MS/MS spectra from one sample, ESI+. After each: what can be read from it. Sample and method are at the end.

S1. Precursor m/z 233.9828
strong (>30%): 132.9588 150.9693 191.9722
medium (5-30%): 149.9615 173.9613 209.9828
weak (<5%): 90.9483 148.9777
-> Likely inorganic or metal-containing ion. Observed at 107 s.

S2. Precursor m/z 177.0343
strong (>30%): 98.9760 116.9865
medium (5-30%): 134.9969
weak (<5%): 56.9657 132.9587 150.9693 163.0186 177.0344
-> Likely calcium adduct ion: CaC7H9N2O+. Observed at 103 s.

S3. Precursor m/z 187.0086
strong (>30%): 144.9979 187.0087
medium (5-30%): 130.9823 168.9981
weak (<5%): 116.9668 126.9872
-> Likely inorganic or metal-containing ion. This scan alone may not settle the call. Observed at 104 s.

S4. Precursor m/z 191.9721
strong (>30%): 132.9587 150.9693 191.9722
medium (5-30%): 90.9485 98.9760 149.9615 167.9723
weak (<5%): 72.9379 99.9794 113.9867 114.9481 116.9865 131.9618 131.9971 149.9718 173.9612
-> Likely inorganic or metal-containing ion. Observed at 105 s.

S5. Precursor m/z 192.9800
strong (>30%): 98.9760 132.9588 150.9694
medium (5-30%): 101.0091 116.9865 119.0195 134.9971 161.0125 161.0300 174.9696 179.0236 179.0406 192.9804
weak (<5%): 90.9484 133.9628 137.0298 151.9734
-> Likely iron adduct ion: FeC4H9O5+. Observed at 112 s.

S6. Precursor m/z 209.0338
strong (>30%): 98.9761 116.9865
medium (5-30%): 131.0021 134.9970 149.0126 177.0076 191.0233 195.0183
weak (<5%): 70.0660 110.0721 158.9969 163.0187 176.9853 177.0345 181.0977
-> Likely calcium adduct ion: CaC5H13O6+. Observed at 110 s.

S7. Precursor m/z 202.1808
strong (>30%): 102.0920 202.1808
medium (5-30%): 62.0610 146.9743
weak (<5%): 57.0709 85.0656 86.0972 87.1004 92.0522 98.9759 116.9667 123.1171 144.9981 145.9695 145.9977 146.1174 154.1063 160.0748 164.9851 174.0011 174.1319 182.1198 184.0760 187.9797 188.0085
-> [M+H]+ of C11H23NO2; a weak lead is 4-Hydroxy-1-(2-hydroxyethyl)-2,2,6,6-tetramethylpiperidine, CC1(C)CC(O)CC(C)(C)N1CCO or something close to it. This scan alone may not settle the call. Observed at 109 s.
Structure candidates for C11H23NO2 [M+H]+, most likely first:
  0.44 4-Hydroxy-1-(2-hydroxyethyl)-2,2,6,6-tetramethylpiperidine, CC1(C)CC(O)CC(C)(C)N1CCO
  0.09 1-(2-hydroxyethyl)-2,2,5,5-tetramethylpiperidin-4-ol, CC1(C)CN(CCO)C(C)(C)CC1O
  0.05 1-hydroxy-2,2,6-trimethyl-6-propylpiperidin-4-ol, CCCC1(C)CC(O)CC(C)(C)N1O
  0.03 1-(2-hydroxyethyl)-2,2,5,6-tetramethylpiperidin-4-ol, CC1C(O)CC(C)(C)N(CCO)C1C
  0.39 other

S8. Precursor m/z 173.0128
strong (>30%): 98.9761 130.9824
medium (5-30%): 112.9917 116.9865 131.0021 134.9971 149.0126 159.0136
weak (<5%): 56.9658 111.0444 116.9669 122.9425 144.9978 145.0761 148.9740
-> Precursor loses C2H2O to 131.0021, C2H4O2 to 112.9917. Observed at 112 s.

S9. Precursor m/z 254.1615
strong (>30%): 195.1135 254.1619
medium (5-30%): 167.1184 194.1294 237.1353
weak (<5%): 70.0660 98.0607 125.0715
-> [M+H]+ of C11H19N5O2; a weak lead is Verpacamide A, NC(N)=NCCCC1NC(=O)C2CCCN2C1=O or something close to it. Likely class: Carboxylic acids and derivatives. Observed at 106 s.
Structure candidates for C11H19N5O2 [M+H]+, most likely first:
  0.60 Verpacamide A, NC(N)=NCCCC1NC(=O)C2CCCN2C1=O
  0.40 other

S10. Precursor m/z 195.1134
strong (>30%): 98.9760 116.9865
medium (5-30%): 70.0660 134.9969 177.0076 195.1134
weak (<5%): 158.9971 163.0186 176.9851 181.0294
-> Ion formula probably C10H15N2O2+. Some main peaks are unassigned, so the spectrum may be mixed. Observed at 110 s.

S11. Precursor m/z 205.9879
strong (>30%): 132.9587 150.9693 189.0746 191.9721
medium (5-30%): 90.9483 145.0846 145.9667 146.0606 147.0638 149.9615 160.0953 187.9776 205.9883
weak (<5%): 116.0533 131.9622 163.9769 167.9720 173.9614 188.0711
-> Likely iron adduct ion: FeC5H10O5+. Observed at 103 s.

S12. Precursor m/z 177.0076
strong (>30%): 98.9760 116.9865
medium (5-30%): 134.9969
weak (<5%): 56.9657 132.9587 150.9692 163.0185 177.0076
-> Likely calcium adduct ion: CaC4H9O5+. Observed at 104 s.

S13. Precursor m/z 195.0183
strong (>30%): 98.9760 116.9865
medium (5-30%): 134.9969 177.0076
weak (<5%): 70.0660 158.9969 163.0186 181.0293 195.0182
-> Likely calcium adduct ion: CaC4H11O6+. Observed at 111 s.

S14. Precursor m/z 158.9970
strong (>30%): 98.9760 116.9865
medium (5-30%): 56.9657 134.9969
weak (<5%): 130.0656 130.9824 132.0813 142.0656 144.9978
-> Likely inorganic or metal-containing ion. Observed at 102 s.

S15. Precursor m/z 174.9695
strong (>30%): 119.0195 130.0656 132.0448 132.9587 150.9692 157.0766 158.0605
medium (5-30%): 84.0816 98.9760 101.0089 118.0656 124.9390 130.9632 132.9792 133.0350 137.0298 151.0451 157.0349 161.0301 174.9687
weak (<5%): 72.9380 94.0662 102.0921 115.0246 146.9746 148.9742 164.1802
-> Likely inorganic or metal-containing ion. This scan alone may not settle the call. Observed at 111 s.

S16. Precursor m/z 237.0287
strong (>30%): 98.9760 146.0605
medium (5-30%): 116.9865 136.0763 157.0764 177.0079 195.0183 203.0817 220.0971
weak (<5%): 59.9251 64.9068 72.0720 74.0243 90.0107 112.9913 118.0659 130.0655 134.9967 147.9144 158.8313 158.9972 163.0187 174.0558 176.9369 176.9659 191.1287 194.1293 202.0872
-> Likely calcium adduct ion: CaC7H12NO4Na+. This scan alone may not settle the call. Observed at 108 s.

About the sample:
Organism: Rahnella aquatilis
Instrument: Q Exactive
Preparation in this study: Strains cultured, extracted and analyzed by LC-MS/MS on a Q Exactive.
Sample metadata: strain: DSM 4594
Study: Tiny Earth JGI strains Batch 1
Keywords: Tiny Earth, JGI, Antibiotic Discovery
MassIVE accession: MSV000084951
